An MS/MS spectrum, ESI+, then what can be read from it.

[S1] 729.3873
* 135.080  999 C9H11O+
* 276.196  680
Best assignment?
Likely formula C31H62O17 ([M+Na]+, ion C31H62NaO17+). Class: Carboxylic acids and derivatives. Another ion of the same compound would help confirm this. Confidence 0.90. Eluted at 8.9 min.

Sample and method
Source given for the study: environmental samples
Mass spectrometer: Q Exactive
Preparation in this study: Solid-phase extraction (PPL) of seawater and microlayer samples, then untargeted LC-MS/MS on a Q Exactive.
Material: total organic matter
Extract: solid-phase extraction (PPL)
Setting: seaspray mesocosm
Data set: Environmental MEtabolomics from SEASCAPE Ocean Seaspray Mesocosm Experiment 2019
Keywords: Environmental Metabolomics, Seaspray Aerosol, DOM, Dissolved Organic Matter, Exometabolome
